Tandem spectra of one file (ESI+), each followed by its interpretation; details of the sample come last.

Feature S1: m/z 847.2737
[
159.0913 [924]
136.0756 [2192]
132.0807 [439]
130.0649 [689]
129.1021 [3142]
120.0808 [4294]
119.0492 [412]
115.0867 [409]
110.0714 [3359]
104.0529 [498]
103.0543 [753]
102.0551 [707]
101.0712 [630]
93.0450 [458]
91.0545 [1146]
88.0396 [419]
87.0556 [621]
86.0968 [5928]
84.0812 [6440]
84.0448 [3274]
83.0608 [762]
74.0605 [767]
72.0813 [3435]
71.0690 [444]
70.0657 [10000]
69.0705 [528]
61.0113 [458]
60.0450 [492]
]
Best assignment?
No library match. No formula scored well. Small ions: 159.0913 C10H11N2+, 130.0649 C9H8N+, 120.0808 C8H10N+, 110.0714 C5H8N3+, 103.0543 C8H7+, 102.0551 C4H8NO2+, 101.0712 C4H9N2O+, 91.0545 C7H7+, 87.0556 C3H7N2O+, 86.0968 C5H12N+, 84.0812 C5H10N+, 84.0448 C4H6NO+, 83.0608 C4H7N2+, 74.0605 C3H8NO+, 72.0813 C4H10N+, 70.0657 C4H8N+, 69.0705 C5H9+. Commonly read as 120.0808 (phenylalanine immonium), 110.0714 (histidine immonium), 86.0968 (leucine or isoleucine immonium), though other structures fit. RT = 153 s

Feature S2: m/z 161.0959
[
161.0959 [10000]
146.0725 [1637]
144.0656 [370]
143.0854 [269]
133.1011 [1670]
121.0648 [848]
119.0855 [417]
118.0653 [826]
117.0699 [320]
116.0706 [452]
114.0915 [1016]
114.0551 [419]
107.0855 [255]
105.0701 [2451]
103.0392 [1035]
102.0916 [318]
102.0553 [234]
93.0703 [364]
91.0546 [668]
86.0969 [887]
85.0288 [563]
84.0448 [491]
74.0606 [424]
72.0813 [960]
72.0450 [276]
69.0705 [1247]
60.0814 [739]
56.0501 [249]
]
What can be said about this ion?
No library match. No formula scored well. Precursor loses H2O to 143.0854, CO to 133.1011, C2H2O to 119.0855. Small ions: 143.0854 C11H11+, 133.1011 C10H13+, 119.0855 C9H11+, 118.0653 C8H8N+, 117.0699 C9H9+, 107.0855 C8H11+, 105.0701 C8H9+, 93.0703 C7H9+, 91.0546 C7H7+, 86.0969 C5H12N+, 69.0705 C5H9+. Commonly read as 91.0546 (benzyl or tropylium), 86.0969 (leucine or isoleucine immonium), though other structures fit. RT = 202 s

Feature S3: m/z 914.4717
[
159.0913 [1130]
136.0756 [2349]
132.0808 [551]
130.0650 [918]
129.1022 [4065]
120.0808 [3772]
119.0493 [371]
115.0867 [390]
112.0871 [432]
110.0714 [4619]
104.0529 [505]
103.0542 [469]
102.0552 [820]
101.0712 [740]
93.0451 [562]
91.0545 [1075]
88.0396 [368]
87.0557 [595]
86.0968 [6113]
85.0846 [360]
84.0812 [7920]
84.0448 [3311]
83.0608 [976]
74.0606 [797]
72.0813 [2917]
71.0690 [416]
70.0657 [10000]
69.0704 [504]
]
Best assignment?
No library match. No formula scored well. Small ions: 159.0913 C10H11N2+, 132.0808 C9H10N+, 130.0650 C9H8N+, 120.0808 C8H10N+, 110.0714 C5H8N3+, 102.0552 C4H8NO2+, 101.0712 C4H9N2O+, 93.0451 C5H5N2+, 91.0545 C7H7+, 87.0557 C3H7N2O+, 86.0968 C5H12N+, 84.0812 C5H10N+, 84.0448 C4H6NO+, 83.0608 C4H7N2+, 74.0606 C3H8NO+, 72.0813 C4H10N+, 70.0657 C4H8N+, 69.0704 C5H9+. Commonly read as 120.0808 (phenylalanine immonium), 110.0714 (histidine immonium), 86.0968 (leucine or isoleucine immonium), though other structures fit. RT = 356 s

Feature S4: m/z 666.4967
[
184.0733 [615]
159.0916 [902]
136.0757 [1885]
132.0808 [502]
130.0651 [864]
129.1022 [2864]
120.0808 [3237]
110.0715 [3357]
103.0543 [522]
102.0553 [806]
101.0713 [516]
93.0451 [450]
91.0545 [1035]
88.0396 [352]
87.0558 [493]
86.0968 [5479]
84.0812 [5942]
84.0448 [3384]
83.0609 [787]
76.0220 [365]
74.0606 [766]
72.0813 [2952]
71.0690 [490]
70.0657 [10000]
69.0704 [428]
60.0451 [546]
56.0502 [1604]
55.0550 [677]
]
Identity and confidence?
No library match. No formula scored well. Small ions: 159.0916 C10H11N2+, 132.0808 C9H10N+, 130.0651 C9H8N+, 120.0808 C8H10N+, 110.0715 C5H8N3+, 103.0543 C8H7+, 102.0553 C4H8NO2+, 101.0713 C4H9N2O+, 91.0545 C7H7+, 86.0968 C5H12N+, 84.0812 C5H10N+, 84.0448 C4H6NO+, 83.0609 C4H7N2+, 74.0606 C3H8NO+, 72.0813 C4H10N+, 70.0657 C4H8N+, 60.0451 C2H6NO+, 56.0502 C3H6N+, 55.0550 C4H7+. Commonly read as 120.0808 (phenylalanine immonium), 110.0715 (histidine immonium), 84.0812 (lysine or pipecolate immonium), though other structures fit. RT = 152 s

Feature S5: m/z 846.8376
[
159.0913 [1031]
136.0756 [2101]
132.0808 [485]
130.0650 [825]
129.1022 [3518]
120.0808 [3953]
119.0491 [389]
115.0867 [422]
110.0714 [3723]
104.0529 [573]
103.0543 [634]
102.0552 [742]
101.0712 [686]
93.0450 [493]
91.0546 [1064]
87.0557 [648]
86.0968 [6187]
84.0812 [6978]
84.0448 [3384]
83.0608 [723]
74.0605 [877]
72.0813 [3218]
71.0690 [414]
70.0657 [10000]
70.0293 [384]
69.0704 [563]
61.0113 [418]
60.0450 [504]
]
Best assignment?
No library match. No formula scored well. Small ions: 159.0913 C10H11N2+, 130.0650 C9H8N+, 120.0808 C8H10N+, 110.0714 C5H8N3+, 103.0543 C8H7+, 102.0552 C4H8NO2+, 101.0712 C4H9N2O+, 91.0546 C7H7+, 87.0557 C3H7N2O+, 86.0968 C5H12N+, 84.0812 C5H10N+, 84.0448 C4H6NO+, 83.0608 C4H7N2+, 74.0605 C3H8NO+, 72.0813 C4H10N+, 70.0657 C4H8N+, 69.0704 C5H9+, 60.0450 C2H6NO+. Commonly read as 120.0808 (phenylalanine immonium), 110.0714 (histidine immonium), 86.0968 (leucine or isoleucine immonium), though other structures fit. RT = 155 s

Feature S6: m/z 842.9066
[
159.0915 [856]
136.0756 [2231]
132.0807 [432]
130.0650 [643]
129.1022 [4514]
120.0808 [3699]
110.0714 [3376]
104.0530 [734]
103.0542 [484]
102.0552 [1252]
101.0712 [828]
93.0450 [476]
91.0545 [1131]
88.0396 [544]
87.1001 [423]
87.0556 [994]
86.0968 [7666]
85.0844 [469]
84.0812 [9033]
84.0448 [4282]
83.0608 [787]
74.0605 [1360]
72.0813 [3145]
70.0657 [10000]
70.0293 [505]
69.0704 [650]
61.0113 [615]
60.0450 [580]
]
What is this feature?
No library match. No formula scored well. Small ions: 159.0915 C10H11N2+, 130.0650 C9H8N+, 120.0808 C8H10N+, 110.0714 C5H8N3+, 102.0552 C4H8NO2+, 101.0712 C4H9N2O+, 91.0545 C7H7+, 88.0396 C3H6NO2+, 87.0556 C3H7N2O+, 86.0968 C5H12N+, 84.0812 C5H10N+, 84.0448 C4H6NO+, 83.0608 C4H7N2+, 74.0605 C3H8NO+, 72.0813 C4H10N+, 70.0657 C4H8N+, 70.0293 C3H4NO+, 69.0704 C5H9+, 60.0450 C2H6NO+. Commonly read as 120.0808 (phenylalanine immonium), 110.0714 (histidine immonium), 84.0812 (lysine or pipecolate immonium), though other structures fit. RT = 356 s

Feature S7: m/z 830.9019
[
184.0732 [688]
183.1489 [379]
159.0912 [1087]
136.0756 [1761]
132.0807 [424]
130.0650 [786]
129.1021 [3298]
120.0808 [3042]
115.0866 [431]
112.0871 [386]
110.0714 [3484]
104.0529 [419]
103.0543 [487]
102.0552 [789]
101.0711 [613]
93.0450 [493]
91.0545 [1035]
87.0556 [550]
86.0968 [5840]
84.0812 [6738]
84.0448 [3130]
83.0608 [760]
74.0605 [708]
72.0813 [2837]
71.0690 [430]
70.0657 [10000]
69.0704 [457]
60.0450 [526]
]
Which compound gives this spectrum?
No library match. No formula scored well. Small ions: 159.0912 C10H11N2+, 130.0650 C9H8N+, 120.0808 C8H10N+, 110.0714 C5H8N3+, 102.0552 C4H8NO2+, 101.0711 C4H9N2O+, 91.0545 C7H7+, 87.0556 C3H7N2O+, 86.0968 C5H12N+, 84.0812 C5H10N+, 84.0448 C4H6NO+, 83.0608 C4H7N2+, 74.0605 C3H8NO+, 72.0813 C4H10N+, 70.0657 C4H8N+, 60.0450 C2H6NO+. Commonly read as 120.0808 (phenylalanine immonium), 110.0714 (histidine immonium), 84.0812 (lysine or pipecolate immonium), though other structures fit. RT = 353 s

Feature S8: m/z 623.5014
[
623.5020 [8511] C41H67O4+ (precursor)
239.2364 [982] C16H31O+
145.1010 [1426] C11H13+
143.0854 [1024] C11H11+
133.1010 [1252] C10H13+
131.0855 [3098] C10H11+
129.0699 [1526] C10H9+
123.1168 [930] C9H15+
121.1012 [934] C9H13+
119.0855 [2529] C9H11+
117.0699 [3313] C9H9+
109.1013 [2393] C8H13+
107.0857 [1547] C8H11+
105.0701 [4116] C8H9+
97.1014 [1063] C7H13+
95.0858 [6294] C7H11+
95.0494 [1490] C6H7O+
93.0702 [4517] C7H9+
91.0545 [10000] C7H7+
85.1016 [2283] C6H13+
83.0859 [2274] C6H11+
81.0703 [6484] C6H9+
79.0547 [6191] C6H7+
71.0860 [4333] C5H11+
69.0704 [2152] C5H9+
67.0548 [7925] C5H7+
57.0706 [6289] C4H9+
55.0549 [2217] C4H7+
]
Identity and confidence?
Ion formula probably C41H67O4+. RT = 225 s

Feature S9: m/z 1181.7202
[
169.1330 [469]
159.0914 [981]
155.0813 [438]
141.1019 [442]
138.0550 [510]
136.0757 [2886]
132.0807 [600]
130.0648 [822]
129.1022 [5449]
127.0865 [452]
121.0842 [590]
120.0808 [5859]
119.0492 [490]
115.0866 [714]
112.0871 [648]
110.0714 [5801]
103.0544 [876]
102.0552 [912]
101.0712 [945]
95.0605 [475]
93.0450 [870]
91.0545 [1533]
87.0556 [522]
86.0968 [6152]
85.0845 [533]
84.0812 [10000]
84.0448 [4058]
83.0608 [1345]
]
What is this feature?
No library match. No formula scored well. Small ions: 159.0914 C10H11N2+, 132.0807 C9H10N+, 130.0648 C9H8N+, 120.0808 C8H10N+, 115.0866 C5H11N2O+, 112.0871 C5H10N3+, 110.0714 C5H8N3+, 103.0544 C8H7+, 102.0552 C4H8NO2+, 101.0712 C4H9N2O+, 93.0450 C5H5N2+, 91.0545 C7H7+, 87.0556 C3H7N2O+, 86.0968 C5H12N+, 84.0812 C5H10N+, 84.0448 C4H6NO+, 83.0608 C4H7N2+. Commonly read as 120.0808 (phenylalanine immonium), 110.0714 (histidine immonium), 91.0545 (benzyl or tropylium), though other structures fit. RT = 359 s

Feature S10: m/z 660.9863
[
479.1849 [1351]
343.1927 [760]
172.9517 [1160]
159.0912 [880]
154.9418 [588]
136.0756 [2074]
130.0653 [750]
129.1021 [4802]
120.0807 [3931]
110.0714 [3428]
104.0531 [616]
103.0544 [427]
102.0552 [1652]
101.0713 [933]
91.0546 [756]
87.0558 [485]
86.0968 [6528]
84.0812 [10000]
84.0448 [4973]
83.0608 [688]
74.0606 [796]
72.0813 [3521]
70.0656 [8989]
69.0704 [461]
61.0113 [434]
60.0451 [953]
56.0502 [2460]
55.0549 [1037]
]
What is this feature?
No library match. No formula scored well. Small ions: 159.0912 C10H11N2+, 130.0653 C9H8N+, 120.0807 C8H10N+, 110.0714 C5H8N3+, 102.0552 C4H8NO2+, 101.0713 C4H9N2O+, 91.0546 C7H7+, 86.0968 C5H12N+, 84.0812 C5H10N+, 84.0448 C4H6NO+, 83.0608 C4H7N2+, 74.0606 C3H8NO+, 72.0813 C4H10N+, 70.0656 C4H8N+, 60.0451 C2H6NO+, 56.0502 C3H6N+, 55.0549 C4H7+. Commonly read as 120.0807 (phenylalanine immonium), 110.0714 (histidine immonium), 86.0968 (leucine or isoleucine immonium), though other structures fit. RT = 362 s

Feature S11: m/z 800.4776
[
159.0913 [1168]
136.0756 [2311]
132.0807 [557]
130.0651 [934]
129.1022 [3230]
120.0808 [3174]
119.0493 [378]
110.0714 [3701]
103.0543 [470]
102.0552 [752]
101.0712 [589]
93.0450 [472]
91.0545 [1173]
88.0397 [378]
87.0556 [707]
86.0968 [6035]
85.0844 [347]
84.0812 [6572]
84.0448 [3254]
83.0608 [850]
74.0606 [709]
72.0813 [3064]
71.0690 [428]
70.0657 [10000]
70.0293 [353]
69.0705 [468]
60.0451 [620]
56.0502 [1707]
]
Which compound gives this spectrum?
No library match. No formula scored well. Small ions: 159.0913 C10H11N2+, 132.0807 C9H10N+, 130.0651 C9H8N+, 120.0808 C8H10N+, 110.0714 C5H8N3+, 102.0552 C4H8NO2+, 101.0712 C4H9N2O+, 91.0545 C7H7+, 87.0556 C3H7N2O+, 86.0968 C5H12N+, 84.0812 C5H10N+, 84.0448 C4H6NO+, 83.0608 C4H7N2+, 74.0606 C3H8NO+, 72.0813 C4H10N+, 70.0657 C4H8N+, 60.0451 C2H6NO+, 56.0502 C3H6N+. Commonly read as 120.0808 (phenylalanine immonium), 110.0714 (histidine immonium), 86.0968 (leucine or isoleucine immonium), though other structures fit. RT = 150 s

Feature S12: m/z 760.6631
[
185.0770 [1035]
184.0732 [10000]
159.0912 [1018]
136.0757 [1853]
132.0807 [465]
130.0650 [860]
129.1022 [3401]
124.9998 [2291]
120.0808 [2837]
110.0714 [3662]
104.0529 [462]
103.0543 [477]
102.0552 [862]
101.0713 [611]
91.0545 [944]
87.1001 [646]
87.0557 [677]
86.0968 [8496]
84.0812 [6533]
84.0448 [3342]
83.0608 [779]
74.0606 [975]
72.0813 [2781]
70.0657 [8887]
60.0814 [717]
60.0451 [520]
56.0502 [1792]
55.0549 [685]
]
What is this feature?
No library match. No formula scored well. Small ions: 159.0912 C10H11N2+, 130.0650 C9H8N+, 120.0808 C8H10N+, 110.0714 C5H8N3+, 102.0552 C4H8NO2+, 101.0713 C4H9N2O+, 91.0545 C7H7+, 87.0557 C3H7N2O+, 86.0968 C5H12N+, 84.0812 C5H10N+, 84.0448 C4H6NO+, 83.0608 C4H7N2+, 74.0606 C3H8NO+, 72.0813 C4H10N+, 70.0657 C4H8N+, 60.0814 C3H10N+, 60.0451 C2H6NO+, 56.0502 C3H6N+, 55.0549 C4H7+. Commonly read as 120.0808 (phenylalanine immonium), 110.0714 (histidine immonium), 84.0812 (lysine or pipecolate immonium), though other structures fit. RT = 357 s

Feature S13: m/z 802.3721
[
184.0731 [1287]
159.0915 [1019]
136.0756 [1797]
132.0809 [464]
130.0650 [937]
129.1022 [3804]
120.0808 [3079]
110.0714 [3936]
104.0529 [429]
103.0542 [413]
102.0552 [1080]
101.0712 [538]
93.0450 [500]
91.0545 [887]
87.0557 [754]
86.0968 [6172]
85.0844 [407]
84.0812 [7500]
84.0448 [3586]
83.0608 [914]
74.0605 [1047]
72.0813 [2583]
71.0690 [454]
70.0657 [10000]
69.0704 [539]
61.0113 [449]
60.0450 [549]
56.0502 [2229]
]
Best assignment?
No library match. No formula scored well. Small ions: 159.0915 C10H11N2+, 130.0650 C9H8N+, 120.0808 C8H10N+, 110.0714 C5H8N3+, 102.0552 C4H8NO2+, 101.0712 C4H9N2O+, 91.0545 C7H7+, 87.0557 C3H7N2O+, 86.0968 C5H12N+, 84.0812 C5H10N+, 84.0448 C4H6NO+, 83.0608 C4H7N2+, 74.0605 C3H8NO+, 72.0813 C4H10N+, 70.0657 C4H8N+, 69.0704 C5H9+, 60.0450 C2H6NO+, 56.0502 C3H6N+. Commonly read as 120.0808 (phenylalanine immonium), 110.0714 (histidine immonium), 84.0812 (lysine or pipecolate immonium), though other structures fit. RT = 355 s

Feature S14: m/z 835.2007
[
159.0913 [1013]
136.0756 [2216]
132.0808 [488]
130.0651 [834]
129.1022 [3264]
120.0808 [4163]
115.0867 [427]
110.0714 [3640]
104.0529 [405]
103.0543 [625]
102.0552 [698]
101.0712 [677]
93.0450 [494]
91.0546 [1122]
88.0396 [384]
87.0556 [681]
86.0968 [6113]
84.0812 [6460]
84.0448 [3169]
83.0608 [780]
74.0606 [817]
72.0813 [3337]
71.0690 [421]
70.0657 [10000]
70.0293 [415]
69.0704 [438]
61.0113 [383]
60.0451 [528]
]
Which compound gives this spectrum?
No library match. No formula scored well. Small ions: 159.0913 C10H11N2+, 130.0651 C9H8N+, 120.0808 C8H10N+, 110.0714 C5H8N3+, 103.0543 C8H7+, 102.0552 C4H8NO2+, 101.0712 C4H9N2O+, 91.0546 C7H7+, 87.0556 C3H7N2O+, 86.0968 C5H12N+, 84.0812 C5H10N+, 84.0448 C4H6NO+, 83.0608 C4H7N2+, 74.0606 C3H8NO+, 72.0813 C4H10N+, 70.0657 C4H8N+, 60.0451 C2H6NO+. Commonly read as 120.0808 (phenylalanine immonium), 110.0714 (histidine immonium), 86.0968 (leucine or isoleucine immonium), though other structures fit. RT = 155 s

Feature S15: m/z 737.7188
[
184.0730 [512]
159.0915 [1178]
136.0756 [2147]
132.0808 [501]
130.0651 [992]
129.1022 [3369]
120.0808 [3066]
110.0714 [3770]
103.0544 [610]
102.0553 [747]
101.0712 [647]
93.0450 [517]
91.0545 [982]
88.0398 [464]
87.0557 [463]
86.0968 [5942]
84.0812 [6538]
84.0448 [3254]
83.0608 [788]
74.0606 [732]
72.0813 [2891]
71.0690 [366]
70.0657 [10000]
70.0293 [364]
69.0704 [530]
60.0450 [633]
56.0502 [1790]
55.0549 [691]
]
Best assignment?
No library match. No formula scored well. Small ions: 159.0915 C10H11N2+, 132.0808 C9H10N+, 130.0651 C9H8N+, 120.0808 C8H10N+, 110.0714 C5H8N3+, 103.0544 C8H7+, 102.0553 C4H8NO2+, 101.0712 C4H9N2O+, 93.0450 C5H5N2+, 91.0545 C7H7+, 86.0968 C5H12N+, 84.0812 C5H10N+, 84.0448 C4H6NO+, 83.0608 C4H7N2+, 74.0606 C3H8NO+, 72.0813 C4H10N+, 70.0657 C4H8N+, 69.0704 C5H9+, 60.0450 C2H6NO+, 56.0502 C3H6N+, 55.0549 C4H7+. Commonly read as 120.0808 (phenylalanine immonium), 110.0714 (histidine immonium), 84.0812 (lysine or pipecolate immonium), though other structures fit. RT = 355 s

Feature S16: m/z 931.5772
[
496.3397 [574] C24H51NO7P+
480.3073 [8999]
478.2905 [573]
462.2969 [4541] C23H45NO6P+
454.2918 [7109]
436.2812 [4170] C21H43NO6P+
419.2548 [638]
393.2394 [684]
339.2883 [10000] C21H39O3+
337.2723 [1003]
313.2727 [9243] C19H37O3+
308.2939 [1175] C20H38NO+
282.2784 [995] C18H36NO+
216.0629 [517] C5H15NO6P+
184.0730 [981] C5H15NO4P+
155.0100 [961]
109.1013 [751] C8H13+
104.1072 [657] C5H14NO+
98.9844 [917] H4O4P+
97.1015 [665] C7H13+
95.0858 [1510] C7H11+
86.0968 [574] C5H12N+
85.1016 [618] C6H13+
83.0859 [1216] C6H11+
81.0703 [1438] C6H9+
71.0860 [974] C5H11+
69.0704 [1241] C5H9+
67.0548 [951] C5H7+
]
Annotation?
A weak lead: LPE 17:1, C22H44NO7P, [2M+H]+. This ion alone may not settle the call. RT = 177 s

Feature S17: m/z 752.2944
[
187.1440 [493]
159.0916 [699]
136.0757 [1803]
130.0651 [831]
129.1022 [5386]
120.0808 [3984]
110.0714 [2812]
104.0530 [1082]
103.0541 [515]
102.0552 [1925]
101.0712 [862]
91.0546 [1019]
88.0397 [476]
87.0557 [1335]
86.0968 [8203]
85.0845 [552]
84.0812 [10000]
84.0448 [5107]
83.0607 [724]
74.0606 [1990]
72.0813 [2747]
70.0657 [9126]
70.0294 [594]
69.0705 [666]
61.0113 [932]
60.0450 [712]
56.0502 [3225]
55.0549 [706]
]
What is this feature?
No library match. No formula scored well. Small ions: 159.0916 C10H11N2+, 130.0651 C9H8N+, 120.0808 C8H10N+, 110.0714 C5H8N3+, 103.0541 C8H7+, 102.0552 C4H8NO2+, 101.0712 C4H9N2O+, 91.0546 C7H7+, 87.0557 C3H7N2O+, 86.0968 C5H12N+, 84.0812 C5H10N+, 84.0448 C4H6NO+, 83.0607 C4H7N2+, 74.0606 C3H8NO+, 72.0813 C4H10N+, 70.0657 C4H8N+, 70.0294 C3H4NO+, 69.0705 C5H9+, 60.0450 C2H6NO+, 56.0502 C3H6N+, 55.0549 C4H7+. Commonly read as 120.0808 (phenylalanine immonium), 110.0714 (histidine immonium), 86.0968 (leucine or isoleucine immonium), though other structures fit. RT = 356 s

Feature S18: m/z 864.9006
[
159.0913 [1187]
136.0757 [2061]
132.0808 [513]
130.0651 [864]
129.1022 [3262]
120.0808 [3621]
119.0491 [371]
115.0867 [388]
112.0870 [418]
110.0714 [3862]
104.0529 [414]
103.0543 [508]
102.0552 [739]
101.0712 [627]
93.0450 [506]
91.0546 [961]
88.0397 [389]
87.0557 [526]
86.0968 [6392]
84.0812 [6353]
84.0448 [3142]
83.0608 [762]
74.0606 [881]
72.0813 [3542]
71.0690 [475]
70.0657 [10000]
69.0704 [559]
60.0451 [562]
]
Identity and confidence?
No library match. No formula scored well. Small ions: 159.0913 C10H11N2+, 132.0808 C9H10N+, 130.0651 C9H8N+, 120.0808 C8H10N+, 110.0714 C5H8N3+, 103.0543 C8H7+, 102.0552 C4H8NO2+, 101.0712 C4H9N2O+, 93.0450 C5H5N2+, 91.0546 C7H7+, 87.0557 C3H7N2O+, 86.0968 C5H12N+, 84.0812 C5H10N+, 84.0448 C4H6NO+, 83.0608 C4H7N2+, 74.0606 C3H8NO+, 72.0813 C4H10N+, 70.0657 C4H8N+, 69.0704 C5H9+, 60.0451 C2H6NO+. Commonly read as 120.0808 (phenylalanine immonium), 110.0714 (histidine immonium), 86.0968 (leucine or isoleucine immonium), though other structures fit. RT = 151 s

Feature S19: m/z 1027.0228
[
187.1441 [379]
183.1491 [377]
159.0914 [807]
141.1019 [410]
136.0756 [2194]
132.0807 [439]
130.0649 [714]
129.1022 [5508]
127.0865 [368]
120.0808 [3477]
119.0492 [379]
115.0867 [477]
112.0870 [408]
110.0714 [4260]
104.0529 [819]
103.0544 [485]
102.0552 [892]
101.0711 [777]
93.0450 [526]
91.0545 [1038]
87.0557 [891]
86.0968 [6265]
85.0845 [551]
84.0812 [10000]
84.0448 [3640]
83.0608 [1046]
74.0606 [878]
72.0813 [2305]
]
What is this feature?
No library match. No formula scored well. Small ions: 159.0914 C10H11N2+, 130.0649 C9H8N+, 120.0808 C8H10N+, 110.0714 C5H8N3+, 102.0552 C4H8NO2+, 101.0711 C4H9N2O+, 93.0450 C5H5N2+, 91.0545 C7H7+, 87.0557 C3H7N2O+, 86.0968 C5H12N+, 84.0812 C5H10N+, 84.0448 C4H6NO+, 83.0608 C4H7N2+, 74.0606 C3H8NO+, 72.0813 C4H10N+. Commonly read as 120.0808 (phenylalanine immonium), 110.0714 (histidine immonium), 86.0968 (leucine or isoleucine immonium), though other structures fit. RT = 361 s

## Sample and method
Source: Mus musculus
Instrument: Q Exactive Plus
Time: 17 days after infection
Treatment: infected, benznidazole
Method: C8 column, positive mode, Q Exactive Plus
Strain: C3H/HeJ
Health: acute Chagas disease
Material: liver
Dataset: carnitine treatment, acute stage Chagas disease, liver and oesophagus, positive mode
